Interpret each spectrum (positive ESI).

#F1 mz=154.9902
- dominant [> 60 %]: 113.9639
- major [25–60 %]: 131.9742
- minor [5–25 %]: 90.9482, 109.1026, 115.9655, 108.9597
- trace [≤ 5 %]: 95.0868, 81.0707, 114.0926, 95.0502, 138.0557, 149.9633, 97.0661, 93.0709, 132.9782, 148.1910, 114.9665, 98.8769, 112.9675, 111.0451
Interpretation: Likely iron adduct ion: FeC4H7N2O+. Eluted at 5.0 min.

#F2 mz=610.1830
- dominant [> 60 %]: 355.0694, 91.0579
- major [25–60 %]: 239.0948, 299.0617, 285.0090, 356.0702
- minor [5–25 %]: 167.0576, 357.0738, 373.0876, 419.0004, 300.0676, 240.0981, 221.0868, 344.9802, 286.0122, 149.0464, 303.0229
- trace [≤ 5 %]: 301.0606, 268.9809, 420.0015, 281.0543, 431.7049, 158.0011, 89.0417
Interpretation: Reads as siloxane background ion. Eluted at 5.0 min.

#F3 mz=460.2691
- dominant [> 60 %]: 119.0857 [C9H11+]
- minor [5–25 %]: 135.0804 [C9H11O+], 120.0890, 415.2104, 107.0859 [C8H11+]
- trace [≤ 5 %]: 281.1381, 129.0547, 136.0838, 133.0647, 147.0655, 416.2151, 91.0548, 111.0444, 83.0504, 85.0298
Interpretation: Best ion formula, uncertain: C26H38NO6+. A better scan would help confirm this. Eluted at 5.0 min.

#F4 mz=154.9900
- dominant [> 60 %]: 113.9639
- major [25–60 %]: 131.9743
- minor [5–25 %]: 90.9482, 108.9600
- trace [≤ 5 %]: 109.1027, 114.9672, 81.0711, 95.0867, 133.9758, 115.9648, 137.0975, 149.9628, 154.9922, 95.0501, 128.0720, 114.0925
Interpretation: Reads as inorganic or metal-containing ion. Eluted at 4.9 min.

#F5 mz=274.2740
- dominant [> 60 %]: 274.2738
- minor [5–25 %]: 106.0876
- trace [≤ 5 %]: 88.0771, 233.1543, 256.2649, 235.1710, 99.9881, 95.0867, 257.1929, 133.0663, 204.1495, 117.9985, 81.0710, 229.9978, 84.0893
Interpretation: Ion formula C16H36NO2+; adduct and structure open. Eluted at 5.0 min.

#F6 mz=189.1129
- dominant [> 60 %]: 189.1130 [C10H13N4+ (precursor)], 148.0867 [C8H10N3+]
- major [25–60 %]: 107.0607 [C6H7N2+], 167.9792
- minor [5–25 %]: 149.0236, 139.9842, 105.9643, 167.0576
- trace [≤ 5 %]: 116.9673, 167.9649, 119.0868, 149.0920, 108.0646, 121.9669, 107.0863, 133.1026, 131.0873, 145.1030, 83.0868, 126.8630
Interpretation: Ion formula C10H13N4+; adduct and structure open. A better scan would help confirm this. Eluted at 5.0 min.

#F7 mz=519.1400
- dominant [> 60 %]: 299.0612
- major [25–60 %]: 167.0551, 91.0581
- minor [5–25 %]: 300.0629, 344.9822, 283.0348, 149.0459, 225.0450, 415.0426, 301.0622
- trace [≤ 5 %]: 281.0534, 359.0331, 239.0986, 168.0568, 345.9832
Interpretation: Reads as siloxane background ion. Eluted at 4.9 min.

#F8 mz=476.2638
- dominant [> 60 %]: 133.0648 [C9H9O+]
- minor [5–25 %]: 297.1334 [C15H21O6+], 134.0699, 279.1264
- trace [≤ 5 %]: 298.1404, 129.0558, 330.6938, 200.0630
Interpretation: Best ion formula, uncertain: C26H38NO7+. Eluted at 4.8 min.

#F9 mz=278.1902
- dominant [> 60 %]: 278.1898 [C20H24N+ (precursor)]
- major [25–60 %]: 233.1321, 91.0546 [C7H7+], 149.0231
- minor [5–25 %]: 105.0702 [C8H9+], 117.0700 [C9H9+], 191.0854 [C15H11+], 234.1395, 84.0813 [C5H10N+], 218.1091 [C17H14+•], 155.0853 [C12H11+]
- trace [≤ 5 %]: 205.1012 [C16H13+], 213.9258, 92.0588, 179.0869 [C14H11+], 192.0916, 178.0797, 80.9490, 106.0744, 129.0708 [C10H9+], 133.0658, 90.9779, 118.0742, 150.0282, 204.0947, 204.0461, 119.0868, 103.8752
Interpretation: Ion formula C20H24N+; adduct and structure open. Class: Dibenzocycloheptenes. Eluted at 4.8 min.

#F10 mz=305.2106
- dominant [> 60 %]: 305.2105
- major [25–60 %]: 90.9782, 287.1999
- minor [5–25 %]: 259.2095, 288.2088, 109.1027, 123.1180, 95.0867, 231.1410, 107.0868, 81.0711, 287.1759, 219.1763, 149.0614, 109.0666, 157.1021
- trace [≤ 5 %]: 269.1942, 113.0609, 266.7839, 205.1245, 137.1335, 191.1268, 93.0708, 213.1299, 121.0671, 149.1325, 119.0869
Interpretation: Ion formula C19H29O3+; adduct and structure open. A better scan would help confirm this. Eluted at 5.0 min.

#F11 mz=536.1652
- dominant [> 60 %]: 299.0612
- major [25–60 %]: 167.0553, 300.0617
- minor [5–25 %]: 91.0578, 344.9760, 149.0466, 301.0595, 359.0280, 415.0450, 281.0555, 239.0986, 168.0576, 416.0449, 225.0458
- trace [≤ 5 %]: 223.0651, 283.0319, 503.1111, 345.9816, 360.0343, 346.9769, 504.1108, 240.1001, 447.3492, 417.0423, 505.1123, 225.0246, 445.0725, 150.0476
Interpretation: Reads as siloxane background ion. Eluted at 5.0 min.

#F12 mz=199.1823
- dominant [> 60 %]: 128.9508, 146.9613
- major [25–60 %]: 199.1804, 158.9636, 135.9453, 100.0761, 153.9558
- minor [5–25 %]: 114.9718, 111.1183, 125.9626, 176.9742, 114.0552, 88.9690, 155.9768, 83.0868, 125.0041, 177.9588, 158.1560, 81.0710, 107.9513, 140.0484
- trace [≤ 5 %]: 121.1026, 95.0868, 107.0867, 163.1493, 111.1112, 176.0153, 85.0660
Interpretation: By mass alone: 100.0761 C5H10NO+. No formula scored well. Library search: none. Eluted at 4.8 min.

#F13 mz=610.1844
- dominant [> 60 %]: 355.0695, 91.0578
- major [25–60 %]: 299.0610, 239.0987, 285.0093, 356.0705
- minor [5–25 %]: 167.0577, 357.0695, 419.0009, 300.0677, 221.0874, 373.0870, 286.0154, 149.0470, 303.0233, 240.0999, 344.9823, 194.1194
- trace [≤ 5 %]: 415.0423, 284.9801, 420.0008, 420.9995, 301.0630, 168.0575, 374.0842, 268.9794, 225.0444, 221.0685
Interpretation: Reads as siloxane background ion. Eluted at 4.9 min.

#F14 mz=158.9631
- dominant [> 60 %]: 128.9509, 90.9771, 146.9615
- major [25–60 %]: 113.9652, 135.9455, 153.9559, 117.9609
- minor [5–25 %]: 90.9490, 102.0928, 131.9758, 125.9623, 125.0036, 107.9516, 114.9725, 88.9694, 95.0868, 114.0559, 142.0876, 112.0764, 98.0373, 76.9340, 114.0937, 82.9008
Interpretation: Reads as inorganic or metal-containing ion. Eluted at 5.0 min.

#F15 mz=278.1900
- dominant [> 60 %]: 278.1898 [C20H24N+ (precursor)]
- major [25–60 %]: 149.0232, 233.1323 [C18H17+], 91.0547 [C7H7+], 105.0702 [C8H9+]
- minor [5–25 %]: 117.0701 [C9H9+], 191.0854 [C15H11+], 234.1354, 218.1084, 205.1039, 95.0869, 81.0712, 84.0820 [C5H10N+]
- trace [≤ 5 %]: 155.0874, 219.0598, 179.0870 [C14H11+], 150.0278, 129.0710 [C10H9+], 109.1024 [C8H13+], 178.0793, 123.1185, 213.9250, 261.1862, 107.0868, 133.0665, 118.0743, 192.0914, 106.0743
Interpretation: Ion formula C20H24N+; adduct and structure open. Class: Dibenzocycloheptenes. Eluted at 5.0 min.

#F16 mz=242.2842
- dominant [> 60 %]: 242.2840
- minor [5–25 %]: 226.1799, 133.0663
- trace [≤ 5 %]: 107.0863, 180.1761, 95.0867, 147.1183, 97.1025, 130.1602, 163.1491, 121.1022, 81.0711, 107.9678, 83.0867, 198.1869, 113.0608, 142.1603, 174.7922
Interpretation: Ion formula C16H36N+; adduct and structure open. A better scan would help confirm this. Eluted at 4.8 min.

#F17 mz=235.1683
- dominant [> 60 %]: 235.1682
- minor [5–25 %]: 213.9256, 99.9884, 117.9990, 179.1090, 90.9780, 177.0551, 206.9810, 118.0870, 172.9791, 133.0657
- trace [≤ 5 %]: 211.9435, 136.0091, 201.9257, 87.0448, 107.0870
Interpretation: By mass alone: 87.0448 C4H7O2+. No formula scored well. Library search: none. Eluted at 4.8 min.

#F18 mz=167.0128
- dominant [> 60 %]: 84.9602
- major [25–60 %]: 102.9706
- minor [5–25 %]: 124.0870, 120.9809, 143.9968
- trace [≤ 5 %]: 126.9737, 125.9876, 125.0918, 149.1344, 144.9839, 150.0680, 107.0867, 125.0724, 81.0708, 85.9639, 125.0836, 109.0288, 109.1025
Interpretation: Likely calcium adduct ion: CaC5H7N2O2+. Eluted at 5.0 min.

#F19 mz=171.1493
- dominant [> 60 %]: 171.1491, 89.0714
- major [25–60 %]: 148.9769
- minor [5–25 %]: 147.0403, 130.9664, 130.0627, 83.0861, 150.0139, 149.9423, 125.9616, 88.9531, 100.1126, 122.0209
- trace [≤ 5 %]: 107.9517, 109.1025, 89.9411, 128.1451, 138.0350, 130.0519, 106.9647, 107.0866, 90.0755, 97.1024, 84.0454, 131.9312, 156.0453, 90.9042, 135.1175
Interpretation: Likely formula C9H18N2O ([M+H]+, ion C9H19N2O+). Eluted at 4.8 min.

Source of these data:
Listed for the study as a whole: Homo sapiens, environmental samples
MS platform: Orbitrap (Q-Exactive)
Study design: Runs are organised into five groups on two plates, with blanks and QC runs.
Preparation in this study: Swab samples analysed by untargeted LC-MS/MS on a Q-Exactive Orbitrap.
Sample: material: swab
